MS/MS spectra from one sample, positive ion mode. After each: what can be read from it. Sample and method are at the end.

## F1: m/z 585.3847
57.0703 (5, C4H9+), 73.0286 (11, C3H5O2+), 73.0651 (3), 80.0545 (5), 87.0441 (8, C4H7O2+), 89.0597 (39, C4H9O2+), 102.0676 (5), 124.0805 (3), 133.0859 (18), 171.1379 (100, C10H19O2+), 172.1413 (4), 177.1123 (6, C8H17O4+), 202.2164 (7)
-> Tentatively CCCCCCCC(=O)OCCOCCOCCOCCOCCOCCOCCOCCOCCOCCO (C28H56O12, [M+H]+). RT 315 s.
Possible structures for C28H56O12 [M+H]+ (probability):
  CCCCCCCC(=O)OCCOCCOCCOCCOCCOCCOCCOCCOCCOCCO: 0.52
  CCCCC(CC)C(=O)OCCOCCOCCOCCOCCOCCOCCOCCOCCOCCO: 0.11
  none of these: 0.37

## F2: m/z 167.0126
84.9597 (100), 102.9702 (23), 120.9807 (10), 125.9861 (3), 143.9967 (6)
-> Likely inorganic or metal-containing ion. RT 316 s.

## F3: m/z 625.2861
73.0286 (6, C3H5O2+), 80.0545 (3), 87.0441 (5, C4H7O2+), 89.0597 (20, C4H9O2+), 102.0676 (3), 133.0859 (9), 177.1122 (3), 305.1562 (2), 445.3134 (100, C22H46NaO7+ (loss of C4H4O6S)), 446.3168 (10), 499.3240 (3), 527.3188 (55, C26H48NaO9+ (loss of H2O4S)), 528.3217 (8), 545.3295 (9, C26H50NaO10+ (loss of SO3)), 625.2870 (4, precursor)
-> C26H50NaO13S+; most likely C26H50O13S as [M+Na]+. No structure assigned. Another ion of the same compound would help confirm this. RT 316 s.

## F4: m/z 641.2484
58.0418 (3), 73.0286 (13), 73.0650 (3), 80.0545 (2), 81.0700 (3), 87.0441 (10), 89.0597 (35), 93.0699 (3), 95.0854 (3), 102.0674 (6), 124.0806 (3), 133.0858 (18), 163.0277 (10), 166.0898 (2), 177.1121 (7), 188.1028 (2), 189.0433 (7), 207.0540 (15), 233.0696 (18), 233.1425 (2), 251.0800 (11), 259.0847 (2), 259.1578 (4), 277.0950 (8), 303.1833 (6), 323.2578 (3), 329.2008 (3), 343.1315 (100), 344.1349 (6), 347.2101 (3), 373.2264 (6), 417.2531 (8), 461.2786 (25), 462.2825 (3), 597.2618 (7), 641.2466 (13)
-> By mass alone: 89.0597 C4H9O2+, 87.0441 C4H7O2+, 73.0286 C3H5O2+. Commonly read as 89.0597 (polyethylene glycol unit), though other structures fit. RT 318 s.

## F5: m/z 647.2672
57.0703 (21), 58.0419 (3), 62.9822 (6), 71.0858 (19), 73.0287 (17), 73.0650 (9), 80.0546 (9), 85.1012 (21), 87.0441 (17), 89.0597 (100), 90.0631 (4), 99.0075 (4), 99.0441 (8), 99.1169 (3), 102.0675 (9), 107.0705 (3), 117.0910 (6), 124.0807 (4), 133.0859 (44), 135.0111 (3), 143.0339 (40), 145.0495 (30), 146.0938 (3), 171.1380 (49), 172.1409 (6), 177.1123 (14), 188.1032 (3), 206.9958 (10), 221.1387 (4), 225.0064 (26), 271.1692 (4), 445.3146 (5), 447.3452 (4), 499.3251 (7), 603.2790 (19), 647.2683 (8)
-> Losses from the precursor: CO2 to 603.2790. By mass alone: 171.1380 C10H19O2+, 143.0339 C6H7O4+, 117.0910 C6H13O2+, 99.0441 C5H7O2+, 89.0597 C4H9O2+, 87.0441 C4H7O2+, 85.1012 C6H13+, 73.0650 C4H9O+, 73.0287 C3H5O2+, 71.0858 C5H11+, 57.0703 C4H9+. Commonly read as 89.0597 (polyethylene glycol unit), though other structures fit. Formula candidates: C28H48NaO13S+ 0.09. RT 318 s.

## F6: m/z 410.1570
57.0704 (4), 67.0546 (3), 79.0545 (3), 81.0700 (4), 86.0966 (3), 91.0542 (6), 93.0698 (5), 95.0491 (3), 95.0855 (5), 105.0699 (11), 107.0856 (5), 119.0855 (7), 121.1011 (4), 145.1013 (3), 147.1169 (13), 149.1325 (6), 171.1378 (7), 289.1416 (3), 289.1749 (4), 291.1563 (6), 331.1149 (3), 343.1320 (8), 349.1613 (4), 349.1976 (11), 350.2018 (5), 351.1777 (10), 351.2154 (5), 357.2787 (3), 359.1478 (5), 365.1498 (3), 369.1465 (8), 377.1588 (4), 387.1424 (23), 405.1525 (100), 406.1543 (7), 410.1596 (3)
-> By mass alone: 171.1378 C10H19O2+, 149.1325 C11H17+, 147.1169 C11H15+, 119.0855 C9H11+, 107.0856 C8H11+, 105.0699 C8H9+, 91.0542 C7H7+. RT 318 s.

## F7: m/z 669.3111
73.0285 (5, C3H5O2+), 80.0545 (2), 87.0441 (4), 89.0597 (18, C4H9O2+), 133.0859 (9), 177.1118 (3), 349.1838 (2), 357.1470 (33), 489.3394 (100, C24H50NaO8+ (loss of C4H4O6S)), 490.3419 (12), 543.3500 (2), 571.3449 (57, C28H52NaO10+ (loss of H2O4S)), 572.3481 (8), 589.3563 (8, C28H54NaO11+ (loss of SO3)), 669.3079 (2, precursor)
-> Ion formula probably C28H54NaO14S+. RT 319 s.

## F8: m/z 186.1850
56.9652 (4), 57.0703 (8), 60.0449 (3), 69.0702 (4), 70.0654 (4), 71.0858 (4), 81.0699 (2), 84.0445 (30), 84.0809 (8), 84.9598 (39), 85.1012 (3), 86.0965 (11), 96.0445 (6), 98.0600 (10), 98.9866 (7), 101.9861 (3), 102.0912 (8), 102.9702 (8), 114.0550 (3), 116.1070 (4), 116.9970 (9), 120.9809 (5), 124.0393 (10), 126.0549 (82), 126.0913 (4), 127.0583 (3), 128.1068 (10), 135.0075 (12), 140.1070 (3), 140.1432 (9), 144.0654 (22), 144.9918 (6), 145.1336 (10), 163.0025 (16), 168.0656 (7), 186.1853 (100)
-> Ion formula probably C11H24NO+. RT 319 s.

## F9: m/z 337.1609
57.0702 (1), 70.0653 (2), 79.0543 (3, C6H7+), 81.0700 (2, C6H9+), 84.0808 (3), 86.0962 (1), 93.0698 (10, C7H9+), 95.0853 (2, C7H11+), 107.0855 (7, C8H11+), 109.1012 (2), 110.0709 (2), 135.1168 (17, C10H15+), 153.1276 (4, C10H17O+ (loss of C6H9NaO5)), 217.1200 (7, C12H18NaO2+ (loss of C4H8O4)), 277.1405 (44, C14H22NaO4+ (loss of C2H4O2)), 277.1726 (1), 278.1436 (3), 337.1614 (100, precursor)
-> C16H26NaO6+; most likely C16H26O6 as [M+Na]+. No structure assigned. RT 319 s.
Possible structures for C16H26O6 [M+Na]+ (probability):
  CC(=O)OCC(C)C1CC(OC(C)=O)C(C)C1COC(C)=O: 0.24
  CC(=O)OCC1(C)CCCC(OC(C)=O)C1(C)COC(C)=O: 0.11
  CC(=O)OC1CC(C)(C(C)C)CC(OC(C)=O)C1OC(C)=O: 0.08
  CC(=O)OCC(OC(C)=O)C(C)(C)C(C=C(C)C)OC(C)=O: 0.08
  none of these: 0.49

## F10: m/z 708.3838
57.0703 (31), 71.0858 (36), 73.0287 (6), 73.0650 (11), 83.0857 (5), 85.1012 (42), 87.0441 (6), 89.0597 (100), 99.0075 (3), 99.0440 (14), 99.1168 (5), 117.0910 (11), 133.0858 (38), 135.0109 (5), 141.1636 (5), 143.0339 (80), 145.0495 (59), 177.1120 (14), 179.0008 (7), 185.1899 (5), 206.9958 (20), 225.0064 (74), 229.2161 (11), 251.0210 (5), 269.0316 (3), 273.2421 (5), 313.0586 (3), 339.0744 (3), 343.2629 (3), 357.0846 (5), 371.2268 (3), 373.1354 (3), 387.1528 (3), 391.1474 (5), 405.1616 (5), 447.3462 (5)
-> By mass alone: 141.1636 C10H21+, 117.0910 C6H13O2+, 99.1168 C7H15+, 99.0440 C5H7O2+, 89.0597 C4H9O2+, 87.0441 C4H7O2+, 85.1012 C6H13+, 83.0857 C6H11+, 73.0650 C4H9O+, 73.0287 C3H5O2+, 71.0858 C5H11+, 57.0703 C4H9+. Commonly read as 89.0597 (polyethylene glycol unit), though other structures fit. RT 320 s.

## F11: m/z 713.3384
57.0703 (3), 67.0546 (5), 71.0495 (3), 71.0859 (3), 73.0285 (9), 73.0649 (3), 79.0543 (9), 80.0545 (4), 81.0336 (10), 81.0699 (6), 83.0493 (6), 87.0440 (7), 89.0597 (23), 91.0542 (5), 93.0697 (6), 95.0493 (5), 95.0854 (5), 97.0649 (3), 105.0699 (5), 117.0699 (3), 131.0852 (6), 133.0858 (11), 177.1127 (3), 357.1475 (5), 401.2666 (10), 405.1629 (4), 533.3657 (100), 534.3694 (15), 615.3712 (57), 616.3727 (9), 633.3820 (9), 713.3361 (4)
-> By mass alone: 131.0852 C10H11+, 105.0699 C8H9+, 95.0854 C7H11+, 93.0697 C7H9+, 89.0597 C4H9O2+, 87.0440 C4H7O2+, 83.0493 C5H7O+, 81.0699 C6H9+, 81.0336 C5H5O+, 79.0543 C6H7+, 73.0285 C3H5O2+, 67.0546 C5H7+. Commonly read as 89.0597 (polyethylene glycol unit), though other structures fit. RT 320 s.

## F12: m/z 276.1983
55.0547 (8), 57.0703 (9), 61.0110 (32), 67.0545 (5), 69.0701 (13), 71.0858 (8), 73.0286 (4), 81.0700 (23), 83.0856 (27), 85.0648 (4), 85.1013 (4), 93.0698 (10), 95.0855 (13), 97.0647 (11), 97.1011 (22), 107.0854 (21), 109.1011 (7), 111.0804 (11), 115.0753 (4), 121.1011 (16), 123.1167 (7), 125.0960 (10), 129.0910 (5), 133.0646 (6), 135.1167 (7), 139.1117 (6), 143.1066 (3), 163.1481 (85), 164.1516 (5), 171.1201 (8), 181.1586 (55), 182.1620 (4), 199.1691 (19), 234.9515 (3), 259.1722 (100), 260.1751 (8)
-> Losses from the precursor: NH3 to 259.1722. Formula candidates: C14H30NO2S+ 0.85. If right, neutral C14H29NO2S, [M+H]+. If C14H30NO2S+: assigned ions: 259.1722 C14H27O2S+, 199.1691 C12H23O2+, 181.1586 C12H21O+, 171.1201 C10H19S+, 163.1481 C12H19+, 139.1117 C9H15O+, 135.1167 C10H15+, 129.0910 C7H13O2+, 125.0960 C8H13O+, 123.1167 C9H15+, 121.1011 C9H13+, 115.0753 C6H11O2+, 111.0804 C7H11O+, 109.1011 C8H13+, 107.0854 C8H11+, 97.1011 C7H13+, 97.0647 C6H9O+, 95.0855 C7H11+, 93.0698 C7H9+, 85.1013 C6H13+, 85.0648 C5H9O+, 83.0856 C6H11+, 81.0700 C6H9+, 71.0858 C5H11+, 69.0701 C5H9+, 67.0545 C5H7+, 61.0110 C2H5S+, 57.0703 C4H9+, 55.0547 C4H7+. RT 321 s.

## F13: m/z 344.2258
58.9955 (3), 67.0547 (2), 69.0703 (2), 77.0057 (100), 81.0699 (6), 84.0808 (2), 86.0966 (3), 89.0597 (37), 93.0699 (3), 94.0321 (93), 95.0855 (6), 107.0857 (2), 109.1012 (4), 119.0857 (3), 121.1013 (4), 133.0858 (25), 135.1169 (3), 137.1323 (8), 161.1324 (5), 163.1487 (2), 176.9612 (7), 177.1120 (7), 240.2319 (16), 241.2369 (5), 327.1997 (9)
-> Ion formula probably C14H34NO8+. A better scan would help confirm this. Much of the strong signal is not assigned to this ion. RT 321 s.

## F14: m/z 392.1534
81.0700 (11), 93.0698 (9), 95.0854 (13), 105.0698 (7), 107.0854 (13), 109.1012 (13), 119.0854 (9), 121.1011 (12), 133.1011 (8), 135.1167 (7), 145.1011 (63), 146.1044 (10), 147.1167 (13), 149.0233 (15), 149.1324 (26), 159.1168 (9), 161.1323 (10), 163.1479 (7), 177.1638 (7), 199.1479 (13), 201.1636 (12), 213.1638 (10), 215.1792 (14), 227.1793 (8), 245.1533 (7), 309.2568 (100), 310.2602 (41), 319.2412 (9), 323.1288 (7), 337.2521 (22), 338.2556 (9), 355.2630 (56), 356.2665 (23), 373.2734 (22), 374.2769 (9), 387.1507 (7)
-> By mass alone: 163.1479 C12H19+, 161.1323 C12H17+, 159.1168 C12H15+, 149.1324 C11H17+, 147.1167 C11H15+, 145.1011 C11H13+, 135.1167 C10H15+, 121.1011 C9H13+, 119.0854 C9H11+, 109.1012 C8H13+, 107.0854 C8H11+, 105.0698 C8H9+, 95.0854 C7H11+, 93.0698 C7H9+, 81.0700 C6H9+. RT 322 s.

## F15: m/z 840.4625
55.0548 (15, C4H7+), 57.0703 (28, C4H9+), 67.0545 (12, C5H7+), 71.0857 (32, C5H11+), 73.0650 (12, C4H9O+), 79.0544 (45, C6H7+), 81.0336 (60, C5H5O+), 81.0700 (21, C6H9+), 83.0492 (34, C5H7O+), 85.1012 (34, C6H13+), 87.0441 (14, C4H7O2+), 89.0597 (100, C4H9O2+), 91.0542 (25, C7H7+), 93.0698 (22, C7H9+), 95.0492 (26, C6H7O+), 95.0855 (18, C7H11+), 97.0648 (11, C6H9O+), 99.0440 (18, C5H7O2+), 105.0698 (28, C8H9+), 107.0491 (14, C7H7O+), 107.0855 (14, C8H11+), 117.0695 (11, C9H9+), 117.0908 (13, C6H13O2+), 119.0857 (14, C9H11+), 129.0699 (11, C10H9+), 131.0854 (27, C10H11+), 133.0646 (18, C9H9O+), 133.0859 (31), 143.0339 (69, C6H7O4+), 145.0495 (48, C6H9O4+), 157.1013 (11, C12H13+), 177.1130 (11, C8H17O4+), 206.9959 (18, C6H7O6S+), 225.0064 (67, C6H9O7S+), 229.2164 (10, C14H29O2+), 447.3464 (14, C28H47O4+)
-> Ion formula probably C36H74NO18S+. RT 322 s.

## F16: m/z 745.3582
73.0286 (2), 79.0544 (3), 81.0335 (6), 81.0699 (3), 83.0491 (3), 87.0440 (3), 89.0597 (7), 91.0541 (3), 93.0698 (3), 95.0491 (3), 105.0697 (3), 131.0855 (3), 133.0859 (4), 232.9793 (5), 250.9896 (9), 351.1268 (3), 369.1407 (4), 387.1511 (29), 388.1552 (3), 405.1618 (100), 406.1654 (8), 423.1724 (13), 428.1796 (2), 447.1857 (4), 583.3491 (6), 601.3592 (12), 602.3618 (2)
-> By mass alone: 89.0597 C4H9O2+, 81.0335 C5H5O+. RT 322 s.

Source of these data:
Species: Homo sapiens
Mass spectrometer: Q Exactive
Study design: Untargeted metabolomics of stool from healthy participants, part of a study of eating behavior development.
Extract: ethanol-water (9:1)
Clinical group: healthy
Method: C18 RP-UHPLC, Q Exactive, positive mode
Material: stool
Dataset: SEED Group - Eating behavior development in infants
Tags: Metabolomics
Repository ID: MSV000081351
